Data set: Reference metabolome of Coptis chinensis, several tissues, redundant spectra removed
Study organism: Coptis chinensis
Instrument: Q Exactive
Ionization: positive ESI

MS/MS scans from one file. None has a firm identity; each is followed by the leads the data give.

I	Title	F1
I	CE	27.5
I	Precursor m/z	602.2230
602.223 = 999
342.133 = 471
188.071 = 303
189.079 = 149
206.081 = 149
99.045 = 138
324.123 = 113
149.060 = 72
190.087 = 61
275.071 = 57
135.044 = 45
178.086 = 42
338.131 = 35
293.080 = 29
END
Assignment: Ranked ion formulas (unconfirmed): C30H36NO12+, score 0.72. Assuming C30H36NO12+: fragment formulas: 342.133 C19H20NO5+, 324.123 C19H18NO4+, 293.080 C18H13O4+, 275.071 C18H11O3+, 206.081 C11H12NO3+, 190.087 C11H12NO2+, 188.071 C11H10NO2+, 178.086 C10H12NO2+, 149.060 C9H9O2+, 135.044 C8H7O2+, 99.045 C5H7O2+. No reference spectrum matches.

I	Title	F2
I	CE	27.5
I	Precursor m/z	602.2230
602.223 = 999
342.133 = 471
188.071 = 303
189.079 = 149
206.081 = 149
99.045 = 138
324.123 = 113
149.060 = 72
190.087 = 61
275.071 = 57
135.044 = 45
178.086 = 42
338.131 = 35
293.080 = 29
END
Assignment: Ranked ion formulas (unconfirmed): C30H36NO12+, score 0.72. Assuming C30H36NO12+: assigned ions: 342.133 C19H20NO5+, 324.123 C19H18NO4+, 293.080 C18H13O4+, 275.071 C18H11O3+, 206.081 C11H12NO3+, 190.087 C11H12NO2+, 188.071 C11H10NO2+, 178.086 C10H12NO2+, 149.060 C9H9O2+, 135.044 C8H7O2+, 99.045 C5H7O2+. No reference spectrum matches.

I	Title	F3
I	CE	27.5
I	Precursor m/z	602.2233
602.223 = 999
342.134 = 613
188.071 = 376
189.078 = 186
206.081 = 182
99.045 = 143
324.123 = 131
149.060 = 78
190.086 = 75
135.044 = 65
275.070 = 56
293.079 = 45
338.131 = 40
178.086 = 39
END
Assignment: Ranked ion formulas (unconfirmed): C30H36NO12+, score 0.65. Assuming C30H36NO12+: main product ions: 342.134 C19H20NO5+, 324.123 C19H18NO4+, 275.070 C18H11O3+, 206.081 C11H12NO3+, 190.086 C11H12NO2+, 188.071 C11H10NO2+, 178.086 C10H12NO2+, 149.060 C9H9O2+, 135.044 C8H7O2+, 99.045 C5H7O2+. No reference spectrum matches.

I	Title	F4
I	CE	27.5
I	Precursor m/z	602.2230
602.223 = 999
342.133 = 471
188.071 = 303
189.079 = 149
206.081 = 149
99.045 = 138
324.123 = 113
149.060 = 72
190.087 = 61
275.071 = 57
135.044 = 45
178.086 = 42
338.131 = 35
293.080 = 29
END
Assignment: Ranked ion formulas (unconfirmed): C30H36NO12+, score 0.72. Assuming C30H36NO12+: peaks explained: 342.133 C19H20NO5+, 324.123 C19H18NO4+, 293.080 C18H13O4+, 275.071 C18H11O3+, 206.081 C11H12NO3+, 190.087 C11H12NO2+, 188.071 C11H10NO2+, 178.086 C10H12NO2+, 149.060 C9H9O2+, 135.044 C8H7O2+, 99.045 C5H7O2+. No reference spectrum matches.

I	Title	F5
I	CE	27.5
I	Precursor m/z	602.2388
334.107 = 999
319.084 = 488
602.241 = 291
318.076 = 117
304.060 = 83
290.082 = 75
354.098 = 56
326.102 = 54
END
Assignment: Ranked ion formulas (unconfirmed): C34H36NO9+, score 0.59. Assuming C34H36NO9+: fragment formulas: 354.098 C19H16NO6+, 334.107 C20H16NO4+, 326.102 C18H16NO5+, 318.076 C19H12NO4+, 304.060 C18H10NO4+, 290.082 C18H12NO3+. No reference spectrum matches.

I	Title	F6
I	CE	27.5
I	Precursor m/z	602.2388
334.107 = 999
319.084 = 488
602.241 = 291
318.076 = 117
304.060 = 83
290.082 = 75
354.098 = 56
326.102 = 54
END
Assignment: Ranked ion formulas (unconfirmed): C34H36NO9+, score 0.59. Assuming C34H36NO9+: main product ions: 354.098 C19H16NO6+, 334.107 C20H16NO4+, 326.102 C18H16NO5+, 318.076 C19H12NO4+, 304.060 C18H10NO4+, 290.082 C18H12NO3+. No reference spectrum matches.

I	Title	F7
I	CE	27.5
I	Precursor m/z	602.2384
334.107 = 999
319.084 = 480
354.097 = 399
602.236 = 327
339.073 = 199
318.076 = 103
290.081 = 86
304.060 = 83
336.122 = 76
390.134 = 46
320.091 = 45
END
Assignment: Ranked ion formulas (unconfirmed): C34H36NO9+, score 0.58. Assuming C34H36NO9+: fragments: 390.134 C23H20NO5+, 354.097 C19H16NO6+, 336.122 C20H18NO4+, 334.107 C20H16NO4+, 320.091 C19H14NO4+, 318.076 C19H12NO4+, 304.060 C18H10NO4+, 290.081 C18H12NO3+. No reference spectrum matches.

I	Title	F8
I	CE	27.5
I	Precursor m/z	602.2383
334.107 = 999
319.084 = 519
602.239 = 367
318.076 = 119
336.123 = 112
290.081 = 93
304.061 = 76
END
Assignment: Ranked ion formulas (unconfirmed): C34H36NO9+, score 0.58. The first would be C34H35NO9 as [M+H]+. Assuming C34H36NO9+: main product ions: 336.123 C20H18NO4+, 334.107 C20H16NO4+, 318.076 C19H12NO4+, 304.061 C18H10NO4+, 290.081 C18H12NO3+. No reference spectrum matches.

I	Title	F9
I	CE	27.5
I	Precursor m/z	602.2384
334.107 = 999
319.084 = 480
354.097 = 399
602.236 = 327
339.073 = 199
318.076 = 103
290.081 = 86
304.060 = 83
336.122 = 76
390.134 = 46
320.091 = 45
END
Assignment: Ranked ion formulas (unconfirmed): C34H36NO9+, score 0.58. Assuming C34H36NO9+: fragments: 390.134 C23H20NO5+, 354.097 C19H16NO6+, 336.122 C20H18NO4+, 334.107 C20H16NO4+, 320.091 C19H14NO4+, 318.076 C19H12NO4+, 304.060 C18H10NO4+, 290.081 C18H12NO3+. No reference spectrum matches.

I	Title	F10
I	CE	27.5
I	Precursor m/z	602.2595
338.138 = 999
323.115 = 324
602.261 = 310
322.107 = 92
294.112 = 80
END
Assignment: Ranked ion formulas (unconfirmed): C31H40NO11+, score 0.76. Assuming C31H40NO11+: assigned ions: 338.138 C20H20NO4+, 322.107 C19H16NO4+, 294.112 C18H16NO3+. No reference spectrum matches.

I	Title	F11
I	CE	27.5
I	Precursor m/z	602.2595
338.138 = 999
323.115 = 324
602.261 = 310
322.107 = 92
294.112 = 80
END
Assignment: Ranked ion formulas (unconfirmed): C31H40NO11+, score 0.76. Assuming C31H40NO11+: fragment formulas: 338.138 C20H20NO4+, 322.107 C19H16NO4+, 294.112 C18H16NO3+. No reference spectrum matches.

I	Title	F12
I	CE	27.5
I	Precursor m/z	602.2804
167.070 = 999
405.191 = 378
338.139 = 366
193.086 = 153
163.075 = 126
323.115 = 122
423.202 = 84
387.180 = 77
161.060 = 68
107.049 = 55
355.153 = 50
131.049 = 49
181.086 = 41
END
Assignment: [M+NH4]+ of C28H40O13; a weak lead is COc1cc(CC(CO)C(COC2OC(CO)C(O)C(O)C2O)Cc2cc(OC)c(O)c(OC)c2)cc(OC)c1O or something close to it. Class: Lignan glycosides.
Peak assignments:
m/z 107.049 C7H7O+
m/z 131.049 C9H7O+
m/z 161.060 C10H9O2+
m/z 163.075 C10H11O2+
m/z 167.070 C9H11O3+
m/z 181.086 C10H13O3+
m/z 193.086 C11H13O3+
m/z 323.115 C19H17NO4+•
m/z 405.191 C22H29O7+
m/z 423.202 C22H31O8+
Chance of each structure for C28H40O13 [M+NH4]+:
23% COc1cc(CC(CO)C(COC2OC(CO)C(O)C(O)C2O)Cc2cc(OC)c(O)c(OC)c2)cc(OC)c1O
4% COCC(Cc1cc(OC)c(O)c(OC)c1)C(COC1OC(CO)C(O)C(O)C1O)Cc1cc(O)c(O)c(OC)c1
3% COc1cc(CC(CO)C(CO)Cc2cc(OC)c(OC3OC(CO)C(O)C(O)C3O)c(OC)c2)cc(OC)c1O
70% other

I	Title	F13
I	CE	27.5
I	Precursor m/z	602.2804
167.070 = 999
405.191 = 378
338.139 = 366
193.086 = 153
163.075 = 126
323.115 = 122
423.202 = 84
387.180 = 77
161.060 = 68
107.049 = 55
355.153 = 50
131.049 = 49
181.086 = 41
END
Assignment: [M+NH4]+ of C28H40O13; a weak lead is COc1cc(CC(CO)C(COC2OC(CO)C(O)C(O)C2O)Cc2cc(OC)c(O)c(OC)c2)cc(OC)c1O or something close to it. Class: Lignan glycosides.
Peak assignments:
m/z 107.049 C7H7O+
m/z 131.049 C9H7O+
m/z 161.060 C10H9O2+
m/z 163.075 C10H11O2+
m/z 167.070 C9H11O3+
m/z 181.086 C10H13O3+
m/z 193.086 C11H13O3+
m/z 323.115 C19H17NO4+•
m/z 405.191 C22H29O7+
m/z 423.202 C22H31O8+
Chance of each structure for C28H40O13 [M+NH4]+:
23% COc1cc(CC(CO)C(COC2OC(CO)C(O)C(O)C2O)Cc2cc(OC)c(O)c(OC)c2)cc(OC)c1O
4% COCC(Cc1cc(OC)c(O)c(OC)c1)C(COC1OC(CO)C(O)C(O)C1O)Cc1cc(O)c(O)c(OC)c1
3% COc1cc(CC(CO)C(CO)Cc2cc(OC)c(OC3OC(CO)C(O)C(O)C3O)c(OC)c2)cc(OC)c1O
70% other

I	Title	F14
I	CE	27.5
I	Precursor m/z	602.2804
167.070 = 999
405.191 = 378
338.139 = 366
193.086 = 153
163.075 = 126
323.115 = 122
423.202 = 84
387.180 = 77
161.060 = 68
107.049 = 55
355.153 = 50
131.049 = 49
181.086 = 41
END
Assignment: [M+NH4]+ of C28H40O13; a weak lead is COc1cc(CC(CO)C(COC2OC(CO)C(O)C(O)C2O)Cc2cc(OC)c(O)c(OC)c2)cc(OC)c1O or something close to it. Class: Lignan glycosides.
Peak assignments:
m/z 107.049 C7H7O+
m/z 131.049 C9H7O+
m/z 161.060 C10H9O2+
m/z 163.075 C10H11O2+
m/z 167.070 C9H11O3+
m/z 181.086 C10H13O3+
m/z 193.086 C11H13O3+
m/z 323.115 C19H17NO4+•
m/z 405.191 C22H29O7+
m/z 423.202 C22H31O8+
Chance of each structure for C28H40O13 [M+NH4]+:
23% COc1cc(CC(CO)C(COC2OC(CO)C(O)C(O)C2O)Cc2cc(OC)c(O)c(OC)c2)cc(OC)c1O
4% COCC(Cc1cc(OC)c(O)c(OC)c1)C(COC1OC(CO)C(O)C(O)C1O)Cc1cc(O)c(O)c(OC)c1
3% COc1cc(CC(CO)C(CO)Cc2cc(OC)c(OC3OC(CO)C(O)C(O)C3O)c(OC)c2)cc(OC)c1O
70% other

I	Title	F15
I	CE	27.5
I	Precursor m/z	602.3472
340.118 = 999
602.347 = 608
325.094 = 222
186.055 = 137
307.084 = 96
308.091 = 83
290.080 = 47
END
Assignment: Ranked ion formulas (unconfirmed): C37H48NO6+, score 0.60. Assuming C37H48NO6+: main product ions: 340.118 C19H18NO5+, 308.091 C18H14NO4+, 290.080 C18H12NO3+, 186.055 C11H8NO2+. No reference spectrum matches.

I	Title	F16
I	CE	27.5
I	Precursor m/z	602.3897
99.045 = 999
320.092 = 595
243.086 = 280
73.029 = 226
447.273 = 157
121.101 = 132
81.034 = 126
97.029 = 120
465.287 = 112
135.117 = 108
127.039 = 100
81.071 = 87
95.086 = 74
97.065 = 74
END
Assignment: By mass alone: 135.117 C10H15+, 127.039 C6H7O3+, 121.101 C9H13+, 99.045 C5H7O2+, 97.065 C6H9O+, 97.029 C5H5O2+, 95.086 C7H11+, 81.034 C5H5O+. No confident formula. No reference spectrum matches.

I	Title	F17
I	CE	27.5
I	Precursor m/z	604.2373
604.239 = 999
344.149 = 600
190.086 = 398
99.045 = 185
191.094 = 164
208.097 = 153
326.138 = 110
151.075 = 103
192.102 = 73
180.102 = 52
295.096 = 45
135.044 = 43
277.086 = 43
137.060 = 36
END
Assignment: By mass alone: 99.045 C5H7O2+. Ranked ion formulas (unconfirmed): C30H38NO12+, score 0.16. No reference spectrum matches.

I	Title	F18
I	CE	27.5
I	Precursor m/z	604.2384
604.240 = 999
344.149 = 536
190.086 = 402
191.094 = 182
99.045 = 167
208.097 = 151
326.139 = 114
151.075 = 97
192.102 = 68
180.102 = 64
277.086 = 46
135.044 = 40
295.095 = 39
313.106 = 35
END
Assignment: Ranked ion formulas (unconfirmed): C30H38NO12+, score 0.72. Assuming C30H38NO12+: peaks explained: 344.149 C19H22NO5+, 326.139 C19H20NO4+, 313.106 C18H17O5+, 277.086 C18H13O3+, 208.097 C11H14NO3+, 192.102 C11H14NO2+, 190.086 C11H12NO2+, 180.102 C10H14NO2+, 151.075 C9H11O2+, 135.044 C8H7O2+, 99.045 C5H7O2+. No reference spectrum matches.

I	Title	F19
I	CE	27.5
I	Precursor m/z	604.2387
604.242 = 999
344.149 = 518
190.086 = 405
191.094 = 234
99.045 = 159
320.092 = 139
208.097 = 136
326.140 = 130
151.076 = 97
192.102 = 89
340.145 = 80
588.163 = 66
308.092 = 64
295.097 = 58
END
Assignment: Ranked ion formulas (unconfirmed): C30H38NO12+, score 0.64. Assuming C30H38NO12+: assigned ions: 344.149 C19H22NO5+, 326.140 C19H20NO4+, 320.092 C19H14NO4+, 308.092 C18H14NO4+, 295.097 C18H15O4+, 208.097 C11H14NO3+, 192.102 C11H14NO2+, 190.086 C11H12NO2+, 151.076 C9H11O2+, 99.045 C5H7O2+. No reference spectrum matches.

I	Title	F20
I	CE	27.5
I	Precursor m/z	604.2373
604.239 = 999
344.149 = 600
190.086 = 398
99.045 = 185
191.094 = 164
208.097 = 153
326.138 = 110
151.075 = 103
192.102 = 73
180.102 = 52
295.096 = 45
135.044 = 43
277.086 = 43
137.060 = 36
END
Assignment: By mass alone: 99.045 C5H7O2+. Ranked ion formulas (unconfirmed): C30H38NO12+, score 0.16. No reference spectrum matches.

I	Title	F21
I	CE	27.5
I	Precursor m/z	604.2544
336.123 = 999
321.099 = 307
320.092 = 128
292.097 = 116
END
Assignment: Ranked ion formulas (unconfirmed): C34H38NO9+, score 0.58. Assuming C34H38NO9+: fragment formulas: 336.123 C20H18NO4+, 320.092 C19H14NO4+, 292.097 C18H14NO3+. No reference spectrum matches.

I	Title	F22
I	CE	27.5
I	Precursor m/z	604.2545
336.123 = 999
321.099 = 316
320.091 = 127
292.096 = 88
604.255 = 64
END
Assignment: Ranked ion formulas (unconfirmed): C34H38NO9+, score 0.59. The first would be C34H37NO9 as [M+H]+. Assuming C34H38NO9+: fragment formulas: 336.123 C20H18NO4+, 320.091 C19H14NO4+, 292.096 C18H14NO3+. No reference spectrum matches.

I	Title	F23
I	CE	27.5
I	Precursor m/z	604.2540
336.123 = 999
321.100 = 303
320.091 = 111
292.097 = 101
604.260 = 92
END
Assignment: Ranked ion formulas (unconfirmed): C34H38NO9+, score 0.53. Assuming C34H38NO9+: assigned ions: 336.123 C20H18NO4+, 320.091 C19H14NO4+, 292.097 C18H14NO3+. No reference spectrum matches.

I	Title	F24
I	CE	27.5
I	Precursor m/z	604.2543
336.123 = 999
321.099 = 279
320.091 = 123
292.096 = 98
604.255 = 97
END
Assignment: Ranked ion formulas (unconfirmed): C34H38NO9+, score 0.58. The first would be C34H37NO9 as [M+H]+. Assuming C34H38NO9+: peaks explained: 336.123 C20H18NO4+, 320.091 C19H14NO4+, 292.096 C18H14NO3+. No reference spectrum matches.

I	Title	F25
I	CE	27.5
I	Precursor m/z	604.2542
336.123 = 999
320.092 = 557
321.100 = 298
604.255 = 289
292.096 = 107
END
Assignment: Ranked ion formulas (unconfirmed): C34H38NO9+, score 0.61. Assuming C34H38NO9+: fragments: 336.123 C20H18NO4+, 320.092 C19H14NO4+, 292.096 C18H14NO3+. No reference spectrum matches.

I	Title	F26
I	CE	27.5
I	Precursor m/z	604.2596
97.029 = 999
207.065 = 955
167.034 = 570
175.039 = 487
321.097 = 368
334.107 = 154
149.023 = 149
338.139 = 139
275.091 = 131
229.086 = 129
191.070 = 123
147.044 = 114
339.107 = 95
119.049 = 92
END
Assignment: Best ion formula, uncertain: C27H42NO14+.
Peak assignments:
m/z 97.029 C5H5O2+
m/z 119.049 C8H7O+
m/z 147.044 C9H7O2+
m/z 149.023 C8H5O3+
m/z 167.034 C8H7O4+
m/z 175.039 C10H7O3+
m/z 191.070 C11H11O3+
m/z 207.065 C11H11O4+
m/z 229.086 C14H13O3+
m/z 275.091 C15H15O5+
m/z 321.097 C16H17O7+
m/z 339.107 C16H19O8+

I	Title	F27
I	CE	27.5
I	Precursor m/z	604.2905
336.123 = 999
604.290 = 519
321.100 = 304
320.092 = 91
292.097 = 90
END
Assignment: Ranked ion formulas (unconfirmed): C35H42NO8+, score 0.50. The first would be C35H41NO8 as [M+H]+. Assuming C35H42NO8+: peaks explained: 336.123 C20H18NO4+, 320.092 C19H14NO4+, 292.097 C18H14NO3+. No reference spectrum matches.

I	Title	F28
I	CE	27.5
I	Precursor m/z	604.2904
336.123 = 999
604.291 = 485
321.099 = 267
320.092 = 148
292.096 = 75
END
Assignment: Ranked ion formulas (unconfirmed): C35H42NO8+, score 0.52. The first would be C35H41NO8 as [M+H]+. Assuming C35H42NO8+: fragment formulas: 336.123 C20H18NO4+, 320.092 C19H14NO4+, 292.096 C18H14NO3+. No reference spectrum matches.

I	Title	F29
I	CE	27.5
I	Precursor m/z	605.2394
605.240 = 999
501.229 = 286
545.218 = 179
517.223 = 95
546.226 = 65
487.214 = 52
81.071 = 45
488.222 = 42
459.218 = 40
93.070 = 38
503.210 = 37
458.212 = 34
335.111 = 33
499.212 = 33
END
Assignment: Losses from the precursor: C2H4O2 to 545.218. By mass alone: 93.070 C7H9+. No confident formula. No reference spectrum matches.
